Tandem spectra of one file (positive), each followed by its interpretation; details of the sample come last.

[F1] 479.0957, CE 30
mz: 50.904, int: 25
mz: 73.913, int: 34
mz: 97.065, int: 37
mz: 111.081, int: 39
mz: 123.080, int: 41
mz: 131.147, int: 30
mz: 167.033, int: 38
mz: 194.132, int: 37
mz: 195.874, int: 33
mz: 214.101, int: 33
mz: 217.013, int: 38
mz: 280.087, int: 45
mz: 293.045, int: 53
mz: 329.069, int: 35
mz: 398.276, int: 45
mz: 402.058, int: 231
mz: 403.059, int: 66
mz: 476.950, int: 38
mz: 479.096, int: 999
No confident formula. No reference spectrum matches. It comes off at 4.2 min.

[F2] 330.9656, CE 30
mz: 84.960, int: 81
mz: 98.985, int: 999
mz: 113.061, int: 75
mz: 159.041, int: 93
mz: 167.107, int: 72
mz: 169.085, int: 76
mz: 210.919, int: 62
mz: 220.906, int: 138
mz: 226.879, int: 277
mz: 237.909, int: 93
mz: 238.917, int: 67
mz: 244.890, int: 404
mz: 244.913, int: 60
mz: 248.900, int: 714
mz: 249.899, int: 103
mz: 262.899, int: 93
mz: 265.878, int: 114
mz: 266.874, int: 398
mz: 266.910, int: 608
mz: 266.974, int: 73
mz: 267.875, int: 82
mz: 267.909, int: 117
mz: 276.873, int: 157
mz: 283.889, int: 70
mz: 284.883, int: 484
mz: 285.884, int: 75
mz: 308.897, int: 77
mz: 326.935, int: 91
Reads as inorganic or metal-containing ion. The spectrum may be mixed. It comes off at 3.5 min.

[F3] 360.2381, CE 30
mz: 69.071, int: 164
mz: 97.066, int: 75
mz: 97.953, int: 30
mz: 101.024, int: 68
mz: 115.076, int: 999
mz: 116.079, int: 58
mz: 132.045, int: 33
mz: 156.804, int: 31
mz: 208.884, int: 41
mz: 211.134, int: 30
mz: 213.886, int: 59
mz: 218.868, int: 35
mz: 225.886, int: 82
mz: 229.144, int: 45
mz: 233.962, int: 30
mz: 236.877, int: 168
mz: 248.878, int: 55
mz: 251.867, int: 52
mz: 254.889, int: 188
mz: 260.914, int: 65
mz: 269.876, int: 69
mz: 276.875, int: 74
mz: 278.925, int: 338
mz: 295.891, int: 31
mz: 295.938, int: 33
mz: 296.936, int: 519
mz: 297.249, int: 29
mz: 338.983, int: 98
Tentative composition C18H34NO6+. Some main peaks are unassigned, so the spectrum may be mixed. The spectrum may be mixed. It comes off at 3.6 min.

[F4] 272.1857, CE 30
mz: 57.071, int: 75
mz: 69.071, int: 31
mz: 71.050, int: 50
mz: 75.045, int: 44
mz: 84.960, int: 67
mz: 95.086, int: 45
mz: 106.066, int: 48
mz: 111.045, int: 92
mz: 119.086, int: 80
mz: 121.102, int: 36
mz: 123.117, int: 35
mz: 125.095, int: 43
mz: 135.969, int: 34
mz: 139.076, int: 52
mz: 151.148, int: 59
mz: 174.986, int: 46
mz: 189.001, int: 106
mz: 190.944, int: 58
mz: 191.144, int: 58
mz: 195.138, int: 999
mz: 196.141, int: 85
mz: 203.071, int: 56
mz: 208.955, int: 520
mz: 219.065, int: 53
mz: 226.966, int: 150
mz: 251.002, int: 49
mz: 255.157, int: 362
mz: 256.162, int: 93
Tentative composition C14H26NO4+. The spectrum may be mixed. It comes off at 2.8 min.

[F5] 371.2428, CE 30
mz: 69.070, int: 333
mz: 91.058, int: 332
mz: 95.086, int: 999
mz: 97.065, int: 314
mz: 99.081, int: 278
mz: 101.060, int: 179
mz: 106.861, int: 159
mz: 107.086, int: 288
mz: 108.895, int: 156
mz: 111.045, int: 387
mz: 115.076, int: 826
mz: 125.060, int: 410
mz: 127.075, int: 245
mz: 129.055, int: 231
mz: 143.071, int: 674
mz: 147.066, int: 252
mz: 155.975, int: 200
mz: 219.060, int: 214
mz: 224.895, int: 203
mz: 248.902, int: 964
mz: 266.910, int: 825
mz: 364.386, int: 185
Tentative composition C20H35O6+. It comes off at 3.1 min.
Assigned peaks: 69.070: C5H9+ | 95.086: C7H11+ | 97.065: C6H9O+ | 99.081: C6H11O+ | 101.060: C5H9O2+ | 107.086: C8H11+ | 111.045: C6H7O2+ | 115.076: C6H11O2+ | 125.060: C7H9O2+ | 127.075: C7H11O2+ | 129.055: C6H9O3+ | 143.071: C7H11O3+ | 147.066: C6H11O4+

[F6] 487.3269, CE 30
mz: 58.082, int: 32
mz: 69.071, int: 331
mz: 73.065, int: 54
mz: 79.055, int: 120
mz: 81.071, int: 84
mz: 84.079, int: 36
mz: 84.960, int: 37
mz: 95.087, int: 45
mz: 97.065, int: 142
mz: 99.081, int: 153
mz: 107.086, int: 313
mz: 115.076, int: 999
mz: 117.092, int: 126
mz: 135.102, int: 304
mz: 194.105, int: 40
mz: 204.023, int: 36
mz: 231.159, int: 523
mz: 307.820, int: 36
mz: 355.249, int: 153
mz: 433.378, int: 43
No confident formula. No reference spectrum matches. It comes off at 3.0 min.

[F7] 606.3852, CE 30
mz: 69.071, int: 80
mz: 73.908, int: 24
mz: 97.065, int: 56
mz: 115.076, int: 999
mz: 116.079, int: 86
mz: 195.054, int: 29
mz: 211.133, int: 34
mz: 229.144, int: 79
C30H56NO11+; most likely C30H52O11 as [M+NH4]+. No structure assigned. It comes off at 4.0 min.
Assigned peaks: 69.071: C5H9+ | 97.065: C6H9O+ | 115.076: C6H11O2+ | 229.144: C12H21O4+
Ranked candidates for C30H52O11 [M+NH4]+: O=C(O)CCCCCOC(=O)CCCCCOC(=O)CCCCCOC(=O)CCCCCOC(=O)CCCCCO (in silico) (0.15) | other (0.85)

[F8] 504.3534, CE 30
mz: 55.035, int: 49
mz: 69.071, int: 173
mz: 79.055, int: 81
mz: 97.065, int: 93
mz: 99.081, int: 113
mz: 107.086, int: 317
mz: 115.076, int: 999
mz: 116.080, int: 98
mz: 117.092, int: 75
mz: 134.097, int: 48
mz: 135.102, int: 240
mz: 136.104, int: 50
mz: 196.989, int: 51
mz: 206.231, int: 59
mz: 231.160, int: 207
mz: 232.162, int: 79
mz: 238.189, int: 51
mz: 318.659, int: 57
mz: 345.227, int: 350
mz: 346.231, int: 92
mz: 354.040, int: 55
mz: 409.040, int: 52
No confident formula. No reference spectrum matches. It comes off at 3.8 min.

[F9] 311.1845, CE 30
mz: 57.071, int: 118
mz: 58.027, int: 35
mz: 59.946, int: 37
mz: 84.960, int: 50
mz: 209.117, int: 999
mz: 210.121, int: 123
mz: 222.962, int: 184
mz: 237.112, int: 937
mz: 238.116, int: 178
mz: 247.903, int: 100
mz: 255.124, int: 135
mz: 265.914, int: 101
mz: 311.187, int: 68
C17H27O5+; most likely C17H26O5 as [M+H]+. No structure assigned. It comes off at 3.3 min.
Assigned peaks: 57.071: C4H9+ | 209.117: C12H17O3+ | 237.112: C13H17O4+ (C4H10O lost) | 255.124: C13H19O5+ (C4H8 lost) | 311.187: C17H27O5+ precursor

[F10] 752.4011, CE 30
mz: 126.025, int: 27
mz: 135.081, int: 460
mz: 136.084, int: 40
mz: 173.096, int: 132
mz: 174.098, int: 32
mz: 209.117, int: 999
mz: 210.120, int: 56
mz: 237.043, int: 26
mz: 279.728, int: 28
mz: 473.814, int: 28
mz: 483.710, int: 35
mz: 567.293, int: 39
C42H58NO11+; most likely C42H54O11 as [M+NH4]+. No structure assigned. It comes off at 3.1 min.
Assigned peaks: 135.081: C9H11O+ | 173.096: C12H13O+ | 209.117: C12H17O3+
Ranked candidates for C42H54O11 [M+NH4]+: CC(C)(c1ccc(OCC(O)CO)cc1)c1ccc(OCC(O)COCC(O)COc2ccc(C(C)(C)c3ccc(OCC(O)CO)cc3)cc2)cc1 (in silico) (0.15) | CC(C)(c1ccc(OCC(O)CO)cc1)c1ccc(OCC(O)COC(CO)COc2ccc(C(C)(C)c3ccc(OCC(O)CO)cc3)cc2)cc1 (0.07) | other (0.78)

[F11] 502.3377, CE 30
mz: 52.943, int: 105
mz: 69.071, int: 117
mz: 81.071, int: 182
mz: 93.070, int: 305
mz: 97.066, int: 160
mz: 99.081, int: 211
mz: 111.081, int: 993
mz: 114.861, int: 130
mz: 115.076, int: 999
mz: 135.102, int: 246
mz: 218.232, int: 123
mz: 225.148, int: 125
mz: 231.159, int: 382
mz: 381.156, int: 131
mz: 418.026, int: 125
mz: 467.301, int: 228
Tentative composition C26H48NO8+. It comes off at 3.5 min.
Assigned peaks: 69.071: C5H9+ | 81.071: C6H9+ | 93.070: C7H9+ | 97.066: C6H9O+ | 99.081: C6H11O+ | 111.081: C7H11O+ | 115.076: C6H11O2+ | 135.102: C6H15O3+ | 225.148: C13H21O3+ | 231.159: C12H23O4+ | 467.301: C26H43O7+ (H2O + NH3 lost)

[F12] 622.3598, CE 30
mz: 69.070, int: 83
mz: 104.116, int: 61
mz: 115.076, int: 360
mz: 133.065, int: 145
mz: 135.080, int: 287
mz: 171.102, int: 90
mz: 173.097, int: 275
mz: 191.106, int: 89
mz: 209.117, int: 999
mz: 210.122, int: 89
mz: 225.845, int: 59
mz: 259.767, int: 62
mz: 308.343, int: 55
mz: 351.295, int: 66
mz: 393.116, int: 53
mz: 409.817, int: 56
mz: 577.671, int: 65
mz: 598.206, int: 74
No confident formula. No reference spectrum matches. It comes off at 3.1 min.

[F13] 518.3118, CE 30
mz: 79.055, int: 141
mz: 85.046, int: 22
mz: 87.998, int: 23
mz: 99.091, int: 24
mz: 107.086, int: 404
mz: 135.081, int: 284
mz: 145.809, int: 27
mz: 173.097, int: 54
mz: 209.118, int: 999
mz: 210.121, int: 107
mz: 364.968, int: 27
Formula candidates: C29H44NO7+, score 0.63. Assuming C29H44NO7+: main product ions: 209.118 C12H17O3+, 173.097 C12H13O+, 135.081 C9H11O+, 107.086 C8H11+, 79.055 C6H7+. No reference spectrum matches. It comes off at 3.3 min.

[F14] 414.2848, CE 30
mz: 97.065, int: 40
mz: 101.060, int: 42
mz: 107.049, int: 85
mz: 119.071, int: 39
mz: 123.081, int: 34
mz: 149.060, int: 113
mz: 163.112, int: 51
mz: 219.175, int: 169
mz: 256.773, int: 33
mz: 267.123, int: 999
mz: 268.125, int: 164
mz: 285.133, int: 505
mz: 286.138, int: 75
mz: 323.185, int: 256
The ion is C22H40NO6+. Some main peaks are unassigned, so the spectrum may be mixed. It comes off at 4.0 min.

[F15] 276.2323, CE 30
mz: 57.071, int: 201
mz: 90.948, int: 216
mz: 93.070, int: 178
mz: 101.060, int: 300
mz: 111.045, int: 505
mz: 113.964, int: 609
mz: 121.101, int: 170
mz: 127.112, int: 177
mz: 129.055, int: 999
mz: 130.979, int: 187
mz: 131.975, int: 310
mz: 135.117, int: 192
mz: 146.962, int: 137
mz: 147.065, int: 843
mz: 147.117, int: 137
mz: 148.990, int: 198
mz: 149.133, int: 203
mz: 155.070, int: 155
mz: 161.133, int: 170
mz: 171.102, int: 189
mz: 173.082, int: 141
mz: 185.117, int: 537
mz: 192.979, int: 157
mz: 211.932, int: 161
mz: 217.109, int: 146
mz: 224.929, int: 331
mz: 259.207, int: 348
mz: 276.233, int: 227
Tentative composition C18H30NO+. This spectrum alone may not be enough to confirm it. Some main peaks are unassigned, so the spectrum may be mixed. It comes off at 4.2 min.

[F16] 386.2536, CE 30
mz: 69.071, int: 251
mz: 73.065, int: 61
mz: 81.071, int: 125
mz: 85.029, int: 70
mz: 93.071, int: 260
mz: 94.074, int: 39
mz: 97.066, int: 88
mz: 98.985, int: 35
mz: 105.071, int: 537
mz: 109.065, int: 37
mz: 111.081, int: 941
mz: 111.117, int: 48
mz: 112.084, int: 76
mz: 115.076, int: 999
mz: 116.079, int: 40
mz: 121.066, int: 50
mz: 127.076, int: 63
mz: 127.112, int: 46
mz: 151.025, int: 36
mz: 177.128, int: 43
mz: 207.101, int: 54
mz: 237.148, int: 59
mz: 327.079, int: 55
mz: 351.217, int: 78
Tentative composition C20H36NO6+. It comes off at 3.0 min.
Assigned peaks: 69.071: C5H9+ | 73.065: C4H9O+ | 81.071: C6H9+ | 85.029: C4H5O2+ | 93.071: C7H9+ | 97.066: C6H9O+ | 105.071: C8H9+ | 111.081: C7H11O+ | 111.117: C8H15+ | 115.076: C6H11O2+ | 121.066: C8H9O+ | 127.076: C7H11O2+ | 127.112: C8H15O+ | 177.128: C12H17O+ | 351.217: C20H31O5+ (H2O + NH3 lost)

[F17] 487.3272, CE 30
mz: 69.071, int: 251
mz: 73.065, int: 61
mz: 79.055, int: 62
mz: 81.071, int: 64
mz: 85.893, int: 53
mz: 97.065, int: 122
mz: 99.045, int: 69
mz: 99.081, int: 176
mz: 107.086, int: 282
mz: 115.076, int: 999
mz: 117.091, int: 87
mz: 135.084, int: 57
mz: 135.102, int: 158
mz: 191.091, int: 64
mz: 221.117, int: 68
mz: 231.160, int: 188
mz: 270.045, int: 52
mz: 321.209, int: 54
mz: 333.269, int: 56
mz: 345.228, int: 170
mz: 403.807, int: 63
Formula candidates: C26H47O8+, score 0.64. If right, neutral C26H46O8, [M+H]+. Assuming C26H47O8+: assigned ions: 345.228 C18H33O6+, 231.160 C12H23O4+, 191.091 C8H15O5+, 135.102 C6H15O3+, 117.091 C6H13O2+, 115.076 C6H11O2+, 107.086 C8H11+, 99.081 C6H11O+, 99.045 C5H7O2+, 97.065 C6H9O+, 81.071 C6H9+, 79.055 C6H7+, 73.065 C4H9O+, 69.071 C5H9+. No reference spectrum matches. It comes off at 3.7 min.

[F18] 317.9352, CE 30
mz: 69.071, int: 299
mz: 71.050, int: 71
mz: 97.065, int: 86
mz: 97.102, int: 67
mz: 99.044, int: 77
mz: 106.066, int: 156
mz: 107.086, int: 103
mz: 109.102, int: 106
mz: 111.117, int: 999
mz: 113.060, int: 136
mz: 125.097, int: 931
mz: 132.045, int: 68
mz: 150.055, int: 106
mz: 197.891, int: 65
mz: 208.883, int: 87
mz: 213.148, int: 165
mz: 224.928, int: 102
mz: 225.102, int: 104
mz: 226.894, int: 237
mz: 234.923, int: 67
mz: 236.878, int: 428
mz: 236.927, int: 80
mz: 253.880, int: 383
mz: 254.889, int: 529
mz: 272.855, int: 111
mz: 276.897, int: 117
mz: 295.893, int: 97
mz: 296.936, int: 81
No confident formula. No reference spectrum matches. The spectrum may be mixed. It comes off at 2.8 min.

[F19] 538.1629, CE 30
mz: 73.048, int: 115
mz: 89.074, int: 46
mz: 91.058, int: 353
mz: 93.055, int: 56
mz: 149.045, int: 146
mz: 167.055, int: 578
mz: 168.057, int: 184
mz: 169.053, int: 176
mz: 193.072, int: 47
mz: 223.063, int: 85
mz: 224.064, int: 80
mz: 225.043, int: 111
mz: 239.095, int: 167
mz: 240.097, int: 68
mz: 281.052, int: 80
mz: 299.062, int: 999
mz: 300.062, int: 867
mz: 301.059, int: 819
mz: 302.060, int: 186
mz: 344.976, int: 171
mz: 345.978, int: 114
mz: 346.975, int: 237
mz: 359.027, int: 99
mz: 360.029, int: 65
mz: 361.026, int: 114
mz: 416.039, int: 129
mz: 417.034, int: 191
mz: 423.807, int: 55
No confident formula. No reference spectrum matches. It comes off at 2.8 min.

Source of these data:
Study organism: Reticulitermes speratus
Mass spectrometer: Q Exactive
This injection: isolate: KF_MT552; tissue: King food; organism: Reticulitermes speratus
Accession: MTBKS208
